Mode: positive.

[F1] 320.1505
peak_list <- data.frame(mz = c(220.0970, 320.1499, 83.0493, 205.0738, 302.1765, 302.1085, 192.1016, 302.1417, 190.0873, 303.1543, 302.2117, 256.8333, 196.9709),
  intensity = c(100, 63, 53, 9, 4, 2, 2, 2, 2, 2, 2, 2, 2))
Candidate ion formulas, none certain: C17H22NO5+ 0.84. Top candidate: [M+H]+ of C17H21NO5. Under C17H22NO5+: main product ions: 220.0970 C12H14NO3+, 83.0493 C5H7O+. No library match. It comes off at 184 s.

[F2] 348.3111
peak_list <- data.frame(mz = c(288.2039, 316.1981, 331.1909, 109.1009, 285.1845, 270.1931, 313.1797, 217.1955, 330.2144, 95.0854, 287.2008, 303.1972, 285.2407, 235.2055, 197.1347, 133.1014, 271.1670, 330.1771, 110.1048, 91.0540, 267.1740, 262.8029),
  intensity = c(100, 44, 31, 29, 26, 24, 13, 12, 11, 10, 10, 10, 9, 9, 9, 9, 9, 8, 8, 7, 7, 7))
Low-mass fragments fit 133.1014 C10H13+, 109.1009 C8H13+, 95.0854 C7H11+, 91.0540 C7H7+. Formula: undetermined. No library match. It comes off at 278 s.

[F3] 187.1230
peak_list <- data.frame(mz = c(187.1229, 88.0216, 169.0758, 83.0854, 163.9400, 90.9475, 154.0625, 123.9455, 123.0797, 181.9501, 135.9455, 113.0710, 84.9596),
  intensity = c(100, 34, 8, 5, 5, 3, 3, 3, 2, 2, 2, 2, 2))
Low-mass fragments fit 83.0854 C6H11+. Formula: undetermined. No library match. It comes off at 68 s.

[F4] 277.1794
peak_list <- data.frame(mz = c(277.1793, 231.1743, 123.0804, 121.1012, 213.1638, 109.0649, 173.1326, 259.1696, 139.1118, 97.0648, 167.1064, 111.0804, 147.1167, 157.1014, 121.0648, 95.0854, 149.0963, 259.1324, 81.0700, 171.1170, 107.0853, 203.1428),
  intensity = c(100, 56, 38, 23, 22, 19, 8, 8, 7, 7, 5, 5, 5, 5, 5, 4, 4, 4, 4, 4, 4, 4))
[M+H]+ of C17H24O3; best candidate, uncertain: 13-Keto-8(14)-Podocarpen-18-oic acid, CC1(C(=O)O)CCCC2(C)C3CCC(=O)C=C3CCC12. It comes off at 237 s.
Possible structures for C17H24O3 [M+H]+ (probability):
  13-Keto-8(14)-Podocarpen-18-oic acid, CC1(C(=O)O)CCCC2(C)C3CCC(=O)C=C3CCC12, p=0.61
  CC1(C(=O)O)CCC2C(CCC3=CC(=O)CCC32C)C1, p=0.04
  CC(C)=C1CC(C)(C(=O)O)C23CCCC12CC(=O)CC3, p=0.03
  other, p=0.32
Peak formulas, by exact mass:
  277.1793 precursor
  259.1696 C17H23O2+ (loss of H2O)
  231.1743 C16H23O+ (loss of CH2O2)
  213.1638 C16H21+ (loss of CH2O2 + H2O)
  203.1428 C14H19O+ (loss of C3H6O2)
  173.1326 C13H17+
  171.1170 C13H15+
  167.1064 C10H15O2+
  157.1014 C12H13+
  149.0963 C10H13O+
  147.1167 C11H15+
  139.1118 C9H15O+
  123.0804 C8H11O+
  121.1012 C9H13+
  121.0648 C8H9O+
  111.0804 C7H11O+
  109.0649 C7H9O+
  107.0853 C8H11+
  97.0648 C6H9O+
  95.0854 C7H11+
  81.0700 C6H9+

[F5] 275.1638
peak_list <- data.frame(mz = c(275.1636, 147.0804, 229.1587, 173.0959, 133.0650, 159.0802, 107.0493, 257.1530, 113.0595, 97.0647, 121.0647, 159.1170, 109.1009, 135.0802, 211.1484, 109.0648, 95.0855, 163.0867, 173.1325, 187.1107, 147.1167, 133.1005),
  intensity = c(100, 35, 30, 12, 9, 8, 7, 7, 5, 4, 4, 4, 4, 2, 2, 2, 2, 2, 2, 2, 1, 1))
[M+H]+ of C17H22O3; best candidate, uncertain: Podocarpic acid, CC1(C(=O)O)CCCC2(C)c3cc(O)ccc3CCC12. Likely class: Prenol lipids. It comes off at 239 s.
Possible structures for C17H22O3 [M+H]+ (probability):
  Podocarpic acid, CC1(C(=O)O)CCCC2(C)c3cc(O)ccc3CCC12, p=0.62
  13-Hydroxy-8,11,13-podocarpatrien-18-oic acid, CC1(C(=O)O)CCCC2(C)c3ccc(O)cc3CCC12, p=0.09
  CC12CCC(=O)C=C1CCC1C2=CCCC1(C)C(=O)O, p=0.07
  other, p=0.22
Peak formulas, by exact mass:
  275.1636 precursor
  257.1530 C17H21O2+ (loss of H2O)
  229.1587 C16H21O+ (loss of CH2O2)
  211.1484 C16H19+ (loss of CH2O2 + H2O)
  187.1107 C13H15O+ (loss of C4H8O2)
  173.1325 C13H17+
  173.0959 C12H13O+
  159.1170 C12H15+
  159.0802 C11H11O+
  147.1167 C11H15+
  147.0804 C10H11O+
  135.0802 C9H11O+
  133.1005 C10H13+
  133.0650 C9H9O+
  121.0647 C8H9O+
  113.0595 C6H9O2+
  109.1009 C8H13+
  109.0648 C7H9O+
  107.0493 C7H7O+
  97.0647 C6H9O+
  95.0855 C7H11+

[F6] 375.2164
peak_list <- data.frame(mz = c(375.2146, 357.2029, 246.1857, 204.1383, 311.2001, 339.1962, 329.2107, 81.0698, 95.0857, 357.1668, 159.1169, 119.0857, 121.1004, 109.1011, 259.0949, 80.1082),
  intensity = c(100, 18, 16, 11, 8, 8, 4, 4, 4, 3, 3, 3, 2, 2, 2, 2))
Composition C22H31O5+; not identified further. It comes off at 232 s.

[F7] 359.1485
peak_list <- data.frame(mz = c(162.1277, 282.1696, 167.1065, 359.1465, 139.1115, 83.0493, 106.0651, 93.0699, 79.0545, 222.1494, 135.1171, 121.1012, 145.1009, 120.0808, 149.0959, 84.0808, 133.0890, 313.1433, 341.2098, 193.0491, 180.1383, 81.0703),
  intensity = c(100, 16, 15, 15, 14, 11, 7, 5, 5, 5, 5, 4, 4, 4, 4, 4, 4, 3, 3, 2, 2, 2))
Low-mass fragments fit 162.1277 C11H16N+, 106.0651 C7H8N+, 93.0699 C7H9+. Formula: undetermined. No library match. It comes off at 252 s.

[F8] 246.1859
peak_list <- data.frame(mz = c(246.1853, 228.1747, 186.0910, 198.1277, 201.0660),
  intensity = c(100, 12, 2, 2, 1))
C16H24NO+; most likely C16H23NO as [M+H]+. No structure assigned. It comes off at 166 s.
Peak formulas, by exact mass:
  246.1853 precursor
  228.1747 C16H22N+ (loss of H2O)
  198.1277 C14H16N+ (loss of C2H8O)

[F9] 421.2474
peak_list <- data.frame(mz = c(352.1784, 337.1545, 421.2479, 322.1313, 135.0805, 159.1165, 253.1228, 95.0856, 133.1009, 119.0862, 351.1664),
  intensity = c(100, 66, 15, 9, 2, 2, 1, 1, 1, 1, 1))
Candidate ion formulas, none certain: C26H33N2O3+ 0.24. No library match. It comes off at 294 s.

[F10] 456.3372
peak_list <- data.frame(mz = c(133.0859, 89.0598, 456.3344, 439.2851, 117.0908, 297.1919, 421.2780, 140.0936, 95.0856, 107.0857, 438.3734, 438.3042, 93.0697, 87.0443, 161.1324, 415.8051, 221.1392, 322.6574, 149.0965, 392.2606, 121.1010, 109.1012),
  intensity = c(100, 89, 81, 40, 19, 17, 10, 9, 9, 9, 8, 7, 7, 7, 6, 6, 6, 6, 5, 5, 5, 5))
Low-mass fragments fit 161.1324 C12H17+, 149.0965 C10H13O+, 121.1010 C9H13+, 109.1012 C8H13+, 107.0857 C8H11+, 95.0856 C7H11+, 93.0697 C7H9+, 89.0598 C4H9O2+, 87.0443 C4H7O2+. Possible markers: 89.0598 (polyethylene glycol unit). Formula: undetermined. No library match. It comes off at 284 s.

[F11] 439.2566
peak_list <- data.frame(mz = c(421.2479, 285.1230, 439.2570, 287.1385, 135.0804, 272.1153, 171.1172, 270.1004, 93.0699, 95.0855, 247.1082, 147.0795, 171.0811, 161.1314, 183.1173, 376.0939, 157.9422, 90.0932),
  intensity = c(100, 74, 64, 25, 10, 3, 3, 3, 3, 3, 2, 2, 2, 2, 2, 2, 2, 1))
Mass differences fit H2O to 421.2479. Candidate ion formulas, none certain: C26H35N2O4+ 0.32; C24H36N2NaO4+ 0.14. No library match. It comes off at 245 s.

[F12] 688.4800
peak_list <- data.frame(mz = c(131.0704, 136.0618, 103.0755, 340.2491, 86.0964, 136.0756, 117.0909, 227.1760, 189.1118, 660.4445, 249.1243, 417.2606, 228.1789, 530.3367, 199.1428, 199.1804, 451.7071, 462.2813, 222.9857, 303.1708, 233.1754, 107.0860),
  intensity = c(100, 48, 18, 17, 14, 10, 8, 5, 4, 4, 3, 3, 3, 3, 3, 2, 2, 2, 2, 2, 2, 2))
Tentative composition C33H70NO13+. A better scan would help confirm this. It comes off at 286 s.
Possible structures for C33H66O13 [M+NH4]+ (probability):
  CC(O)COC(C)COC(C)COC(C)COC(C)COC(C)COC(C)COC(C)COC(C)COC(C)COC(C)C(=O)O (in silico), p=0.08
  CC(O)COC(C)COC(C)COC(C)COC(C)COC(C)COC(C)COC(C)COC(C)COC(C)COCCC(=O)O, p=0.04
  other, p=0.88
Peak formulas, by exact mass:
  340.2491 C19H34NO4+
  131.0704 C6H11O3+
  117.0909 C6H13O2+
  103.0755 C5H11O2+

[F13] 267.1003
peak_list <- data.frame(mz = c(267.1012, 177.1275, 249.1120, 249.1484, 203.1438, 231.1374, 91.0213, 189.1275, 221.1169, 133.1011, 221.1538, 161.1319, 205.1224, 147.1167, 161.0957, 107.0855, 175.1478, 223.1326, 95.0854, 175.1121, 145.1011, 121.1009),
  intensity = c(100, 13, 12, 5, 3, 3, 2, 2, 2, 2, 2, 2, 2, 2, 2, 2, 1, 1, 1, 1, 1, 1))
Low-mass fragments fit 147.1167 C11H15+, 145.1011 C11H13+, 133.1011 C10H13+, 121.1009 C9H13+, 107.0855 C8H11+, 95.0854 C7H11+. Formula: undetermined. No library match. It comes off at 182 s.

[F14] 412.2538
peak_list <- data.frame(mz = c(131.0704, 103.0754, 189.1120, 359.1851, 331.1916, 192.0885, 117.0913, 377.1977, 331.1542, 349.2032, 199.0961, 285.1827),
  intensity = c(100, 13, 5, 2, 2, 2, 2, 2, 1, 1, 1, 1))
C18H38NO9+; most likely C18H34O9 as [M+NH4]+. No structure assigned. It comes off at 196 s.
Peak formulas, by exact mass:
  189.1120 C9H17O4+
  131.0704 C6H11O3+
  103.0754 C5H11O2+

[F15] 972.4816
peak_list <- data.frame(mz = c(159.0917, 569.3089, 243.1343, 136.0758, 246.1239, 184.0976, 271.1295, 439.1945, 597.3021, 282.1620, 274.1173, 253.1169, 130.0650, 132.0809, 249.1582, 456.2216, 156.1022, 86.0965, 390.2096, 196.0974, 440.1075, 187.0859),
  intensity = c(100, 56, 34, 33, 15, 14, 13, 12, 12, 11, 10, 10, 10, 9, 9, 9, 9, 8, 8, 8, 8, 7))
Tentative composition C49H66N9O12+. This ion alone may not settle the call. It comes off at 244 s.
Peak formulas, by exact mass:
  246.1239 C13H16N3O2+
  196.0974 C10H14NO3+
  187.0859 C11H11N2O+
  184.0976 C9H14NO3+
  159.0917 C10H11N2+
  156.1022 C8H14NO2+
  136.0758 C8H10NO+
  132.0809 C9H10N+
  130.0650 C9H8N+
  86.0965 C5H12N+

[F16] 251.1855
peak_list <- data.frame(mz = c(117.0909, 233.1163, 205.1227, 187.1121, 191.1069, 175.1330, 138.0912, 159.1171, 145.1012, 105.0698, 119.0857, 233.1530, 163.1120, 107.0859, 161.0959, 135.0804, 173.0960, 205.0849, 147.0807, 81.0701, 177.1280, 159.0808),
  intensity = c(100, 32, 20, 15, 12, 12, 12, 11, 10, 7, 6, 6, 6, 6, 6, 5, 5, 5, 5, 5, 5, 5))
C12H27O5+; most likely C12H26O5 as [M+H]+. No structure assigned. It comes off at 143 s.

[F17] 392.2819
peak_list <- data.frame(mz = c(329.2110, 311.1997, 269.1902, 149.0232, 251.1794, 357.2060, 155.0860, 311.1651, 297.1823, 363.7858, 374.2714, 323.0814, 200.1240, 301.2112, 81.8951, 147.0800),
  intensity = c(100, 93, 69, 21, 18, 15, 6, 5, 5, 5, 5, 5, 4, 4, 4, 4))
C23H38NO4+; most likely C23H34O4 as [M+NH4]+. No structure assigned. It comes off at 266 s.
Peak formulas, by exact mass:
  374.2714 C23H36NO3+ (loss of H2O)
  329.2110 C21H29O3+ (loss of C2H9NO)
  311.1997 C21H27O2+ (loss of C2H11NO2)
  155.0860 C12H11+
  149.0232 C8H5O3+

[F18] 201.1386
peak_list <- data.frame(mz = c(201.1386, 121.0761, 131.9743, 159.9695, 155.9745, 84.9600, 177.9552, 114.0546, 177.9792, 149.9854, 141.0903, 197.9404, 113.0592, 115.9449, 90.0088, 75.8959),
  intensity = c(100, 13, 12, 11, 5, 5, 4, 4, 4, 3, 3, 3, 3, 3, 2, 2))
Tentative composition C13H17N2+. It comes off at 68 s.

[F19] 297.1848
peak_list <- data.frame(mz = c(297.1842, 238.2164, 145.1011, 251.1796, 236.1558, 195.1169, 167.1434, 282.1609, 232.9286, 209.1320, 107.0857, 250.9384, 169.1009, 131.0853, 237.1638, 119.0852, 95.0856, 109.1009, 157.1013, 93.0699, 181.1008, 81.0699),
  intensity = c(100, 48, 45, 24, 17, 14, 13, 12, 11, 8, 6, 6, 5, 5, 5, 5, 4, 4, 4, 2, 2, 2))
Composition C20H25O2+; not identified further. Likely class: Prenol lipids. It comes off at 235 s.
Peak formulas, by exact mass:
  297.1842 precursor
  282.1609 C19H22O2+•
  251.1796 C19H23+ (loss of CH2O2)
  237.1638 C18H21+ (loss of C2H4O2)
  236.1558 C18H20+•
  209.1320 C16H17+ (loss of C4H8O2)
  195.1169 C15H15+
  181.1008 C14H13+
  169.1009 C13H13+
  167.1434 C11H19O+
  157.1013 C12H13+
  145.1011 C11H13+
  131.0853 C10H11+
  119.0852 C9H11+
  109.1009 C8H13+
  107.0857 C8H11+
  95.0856 C7H11+
  93.0699 C7H9+
  81.0699 C6H9+

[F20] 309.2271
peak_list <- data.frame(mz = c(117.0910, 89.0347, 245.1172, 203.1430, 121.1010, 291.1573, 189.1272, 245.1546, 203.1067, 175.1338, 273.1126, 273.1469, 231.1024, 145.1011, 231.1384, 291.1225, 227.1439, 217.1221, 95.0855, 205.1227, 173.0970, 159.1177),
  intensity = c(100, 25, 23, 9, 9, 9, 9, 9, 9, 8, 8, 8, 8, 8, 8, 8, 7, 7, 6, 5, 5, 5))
C15H33O6+; most likely C15H32O6 as [M+H]+. No structure assigned. Likely class: Organooxygen compounds. A better scan would help confirm this. It comes off at 167 s.
Possible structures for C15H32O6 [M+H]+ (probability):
  PPG (5), CC(O)COC(C)COC(C)COC(C)COC(C)CO, p=0.18
  OCCCOCCCOCCCOCCCOCCCO, p=0.09
  CC(O)COCC(C)OC(C)COCC(C)OC(C)CO, p=0.07
  CC(O)COC(C)COCC(C)OCC(C)OCC(C)O, p=0.04
  CC(O)COCC(C)OCC(C)OCC(C)OCC(C)O (in silico), p=0.03
  other, p=0.59
Peak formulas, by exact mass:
  175.1338 C9H19O3+
  159.1177 C12H15+
  145.1011 C11H13+
  121.1010 C9H13+
  117.0910 C6H13O2+
  95.0855 C7H11+

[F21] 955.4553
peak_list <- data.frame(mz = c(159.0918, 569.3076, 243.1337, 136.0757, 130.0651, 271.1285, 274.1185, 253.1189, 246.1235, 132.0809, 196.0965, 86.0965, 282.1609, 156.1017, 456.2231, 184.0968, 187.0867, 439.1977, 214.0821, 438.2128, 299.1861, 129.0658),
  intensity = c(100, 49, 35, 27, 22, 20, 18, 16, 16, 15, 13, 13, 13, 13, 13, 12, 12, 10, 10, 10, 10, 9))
C49H63N8O12+; most likely C49H62N8O12 as [M+H]+. No structure assigned. It comes off at 244 s.
Peak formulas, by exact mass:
  282.1609 C17H20N3O+
  274.1185 C14H16N3O3+
  246.1235 C13H16N3O2+
  214.0821 C8H12N3O4+
  196.0965 C10H14NO3+
  187.0867 C11H11N2O+
  184.0968 C9H14NO3+
  159.0918 C10H11N2+
  156.1017 C8H14NO2+
  136.0757 C8H10NO+
  132.0809 C9H10N+
  130.0651 C9H8N+
  129.0658 C5H9N2O2+
  86.0965 C5H12N+

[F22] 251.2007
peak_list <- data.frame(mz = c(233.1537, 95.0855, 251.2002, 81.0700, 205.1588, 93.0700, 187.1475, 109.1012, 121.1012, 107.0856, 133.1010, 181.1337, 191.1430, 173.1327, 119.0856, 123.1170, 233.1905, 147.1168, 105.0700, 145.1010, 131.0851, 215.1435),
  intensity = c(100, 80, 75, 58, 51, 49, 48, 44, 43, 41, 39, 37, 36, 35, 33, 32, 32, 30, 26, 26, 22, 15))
Composition C16H27O2+; not identified further. It comes off at 243 s.
Peak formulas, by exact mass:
  251.2002 precursor
  233.1905 C16H25O+ (loss of H2O)
  205.1588 C14H21O+ (loss of C2H6O)
  191.1430 C13H19O+ (loss of C3H8O)
  187.1475 C14H19+ (loss of C2H8O2)
  173.1327 C13H17+ (loss of C3H10O2)
  147.1168 C11H15+
  133.1010 C10H13+
  131.0851 C10H11+
  123.1170 C9H15+
  121.1012 C9H13+
  119.0856 C9H11+
  109.1012 C8H13+
  107.0856 C8H11+
  105.0700 C8H9+
  95.0855 C7H11+
  93.0700 C7H9+
  81.0700 C6H9+

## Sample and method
Organisms in the study include: Pseudomonas, Bacillus, Melon
Instrument: Q Exactive
Sample: material: soil; treatment: uninoculated control
Dataset: bacterized plants
